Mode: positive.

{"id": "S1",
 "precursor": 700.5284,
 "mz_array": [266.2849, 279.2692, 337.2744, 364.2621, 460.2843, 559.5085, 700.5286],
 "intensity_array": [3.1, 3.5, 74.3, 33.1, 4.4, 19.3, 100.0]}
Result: A weak lead: PE O-34:3, C39H74NO7P, [M+H]+. Observed at 6.7 min.
Annotated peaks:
  m/z 266.2849 C18H36N+
  m/z 279.2692 C19H35O+
  m/z 337.2744 C21H37O3+
  m/z 460.2843 C23H43NO6P+
  m/z 559.5085 C37H67O3+ (loss of C2H8NO4P)
  m/z 700.5286 precursor

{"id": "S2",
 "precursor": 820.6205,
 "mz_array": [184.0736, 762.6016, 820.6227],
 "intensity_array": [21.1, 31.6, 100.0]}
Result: Tentative composition C48H87NO7P+. This scan alone may not settle the call. Observed at 7.1 min.

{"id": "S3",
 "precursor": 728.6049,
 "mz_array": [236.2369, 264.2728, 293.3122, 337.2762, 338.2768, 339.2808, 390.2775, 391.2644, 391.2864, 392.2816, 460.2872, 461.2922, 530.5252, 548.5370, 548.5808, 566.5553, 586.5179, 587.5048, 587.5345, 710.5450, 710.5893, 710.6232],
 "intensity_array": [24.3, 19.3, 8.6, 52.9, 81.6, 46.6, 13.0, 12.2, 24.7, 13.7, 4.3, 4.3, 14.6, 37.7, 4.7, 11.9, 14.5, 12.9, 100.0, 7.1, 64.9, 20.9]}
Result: Tentative composition C42H82NO8+. Observed at 6.8 min.

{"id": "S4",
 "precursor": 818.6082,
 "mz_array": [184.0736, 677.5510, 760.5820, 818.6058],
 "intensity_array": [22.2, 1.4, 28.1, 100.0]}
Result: A weak lead: PC O-40:7, C48H84NO7P, [M+H]+. Observed at 6.6 min.
Annotated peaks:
  m/z 184.0736 C5H15NO4P+
  m/z 760.5820 C46H81O6P+•
  m/z 818.6058 precursor

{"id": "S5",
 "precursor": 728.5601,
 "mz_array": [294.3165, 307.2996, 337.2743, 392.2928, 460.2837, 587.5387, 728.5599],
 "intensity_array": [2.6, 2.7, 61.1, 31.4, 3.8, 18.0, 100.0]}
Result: A weak lead: PE O-36:3, C41H78NO7P, [M+H]+. Observed at 7.2 min.
Annotated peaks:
  m/z 294.3165 C20H40N+
  m/z 307.2996 C21H39O+
  m/z 337.2743 C21H37O3+
  m/z 392.2928 C20H43NO4P+
  m/z 460.2837 C23H43NO6P+
  m/z 587.5387 C39H71O3+ (loss of C2H8NO4P)
  m/z 728.5599 precursor

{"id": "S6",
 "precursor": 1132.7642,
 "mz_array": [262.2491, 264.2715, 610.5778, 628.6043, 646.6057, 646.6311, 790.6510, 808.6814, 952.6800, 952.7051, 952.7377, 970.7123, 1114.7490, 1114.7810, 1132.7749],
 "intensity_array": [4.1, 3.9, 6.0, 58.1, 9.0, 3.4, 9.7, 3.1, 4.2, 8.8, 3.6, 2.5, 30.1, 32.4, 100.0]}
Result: Likely formula C60H109NO18 ([M+H]+, ion C60H110NO18+). Likely class: Sphingolipids. Observed at 7.1 min.
Chance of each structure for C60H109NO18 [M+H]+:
  25% CCCCCCCCCC=CCCC=CC(O)C(COC1OC(CO)C(OC2OC(CO)C(OC3OC(CO)C(O)C(O)C3O)C(O)C2O)C(O)C1O)NC(=O)CCCCCCCCCCCC=CCCCCCCCCCC
  6% CC=CCCC=CCCC=CC(O)C(COC1OC(CO)C(OC2OC(CO)C(OC3OC(CO)C(O)C(O)C3O)C(O)C2O)C(O)C1O)NC(=O)CCCCCCCCCCCCCCCCCCCCCCCCCCC
  4% CCC=CCCC=CCCC=CC(O)C(COC1OC(CO)C(OC2OC(CO)C(OC3OC(CO)C(O)C(O)C3O)C(O)C2O)C(O)C1O)NC(=O)CCCCCCCCCCCCCCCCCCCCCCCCCC
  4% CCCC=CCCC=CCCC=CC(O)C(COC1OC(CO)C(OC2OC(CO)C(OC3OC(CO)C(O)C(O)C3O)C(O)C2O)C(O)C1O)NC(=O)CCCCCCCCCCCCCCCCCCCCCCCCC
  61% other
Annotated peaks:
  m/z 628.6043 C42H78NO2+
  m/z 646.6057 C46H78O+•
  m/z 646.6311 C46H80N+
  m/z 952.6800 C53H94NO13+ (loss of C7H16O5)
  m/z 952.7051 C54H98NO12+ (loss of C6H12O6)
  m/z 1132.7749 precursor

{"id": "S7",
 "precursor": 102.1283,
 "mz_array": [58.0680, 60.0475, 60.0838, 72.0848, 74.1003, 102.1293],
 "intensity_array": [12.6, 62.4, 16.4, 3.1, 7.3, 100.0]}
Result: Tentative composition C6H16N+. Observed at 7.4 min.

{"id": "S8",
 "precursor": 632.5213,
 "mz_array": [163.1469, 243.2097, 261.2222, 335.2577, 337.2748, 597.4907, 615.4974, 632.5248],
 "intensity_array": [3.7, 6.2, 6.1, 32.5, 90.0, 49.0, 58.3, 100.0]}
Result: Tentative composition C39H70NO5+. Observed at 6.9 min.
Annotated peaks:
  m/z 243.2097 C18H27+
  m/z 261.2222 C18H29O+
  m/z 335.2577 C21H35O3+
  m/z 337.2748 C21H37O3+
  m/z 597.4907 C39H65O4+ (loss of H2O + NH3)
  m/z 615.4974 C39H67O5+ (loss of NH3)
  m/z 632.5248 precursor

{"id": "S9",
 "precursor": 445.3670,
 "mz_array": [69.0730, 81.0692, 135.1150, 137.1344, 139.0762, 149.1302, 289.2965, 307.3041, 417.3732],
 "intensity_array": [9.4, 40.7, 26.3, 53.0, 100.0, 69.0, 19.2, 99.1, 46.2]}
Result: The ion is C29H49O3+. This scan alone may not settle the call. Observed at 6.7 min.

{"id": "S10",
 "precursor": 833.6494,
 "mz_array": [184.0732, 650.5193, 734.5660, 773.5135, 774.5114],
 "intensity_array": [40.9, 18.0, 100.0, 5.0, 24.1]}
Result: A weak lead: SM 44:6;O2, C49H89N2O6P, [M+H]+. This scan alone may not settle the call. Observed at 6.6 min.
Annotated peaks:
  m/z 184.0732 C5H15NO4P+
  m/z 650.5193 C38H71N2O4P+•
  m/z 734.5660 C47H77NO3P+ (loss of C2H13NO3)

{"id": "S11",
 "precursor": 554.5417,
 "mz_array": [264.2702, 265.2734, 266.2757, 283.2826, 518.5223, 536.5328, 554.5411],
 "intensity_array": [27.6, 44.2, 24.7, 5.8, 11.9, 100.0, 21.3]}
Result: Tentative composition C35H70NO3+. The selected precursor is its M+2 isotope peak. Observed at 7.1 min.

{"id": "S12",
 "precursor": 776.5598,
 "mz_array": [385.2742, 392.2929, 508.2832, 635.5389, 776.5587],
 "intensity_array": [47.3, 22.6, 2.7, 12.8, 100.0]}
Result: A weak lead: PE O-40:7, C45H78NO7P, [M+H]+. Observed at 7.1 min.
Annotated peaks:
  m/z 508.2832 C27H43NO6P+
  m/z 776.5587 precursor

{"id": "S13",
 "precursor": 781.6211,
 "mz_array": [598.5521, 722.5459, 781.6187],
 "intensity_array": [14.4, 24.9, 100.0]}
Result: Likely formula C43H87N2O6P ([M+Na]+, ion C43H87N2NaO6P+). Observed at 7.1 min.
Annotated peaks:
  m/z 722.5459 C40H78NNaO6P+ (loss of C3H9N)
  m/z 781.6187 precursor

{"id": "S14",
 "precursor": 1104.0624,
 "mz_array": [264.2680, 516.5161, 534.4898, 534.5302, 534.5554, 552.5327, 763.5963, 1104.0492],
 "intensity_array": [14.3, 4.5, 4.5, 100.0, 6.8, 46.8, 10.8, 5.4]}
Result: Tentative composition C70H139N2O6+. Some main peaks are unassigned, so the spectrum may be mixed. Observed at 7.2 min.

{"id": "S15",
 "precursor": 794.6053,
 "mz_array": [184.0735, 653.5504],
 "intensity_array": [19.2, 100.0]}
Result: A weak lead: PC O-38:5, C46H84NO7P, [M+H]+. Observed at 7.0 min.
Annotated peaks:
  m/z 184.0735 C5H15NO4P+

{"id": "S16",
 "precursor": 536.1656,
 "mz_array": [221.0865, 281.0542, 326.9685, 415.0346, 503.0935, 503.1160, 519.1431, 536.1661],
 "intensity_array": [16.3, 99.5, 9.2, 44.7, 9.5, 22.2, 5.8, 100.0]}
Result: Likely siloxane background ion. Observed at 6.9 min.

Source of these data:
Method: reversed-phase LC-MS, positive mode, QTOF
Run type: pooled QC
Project: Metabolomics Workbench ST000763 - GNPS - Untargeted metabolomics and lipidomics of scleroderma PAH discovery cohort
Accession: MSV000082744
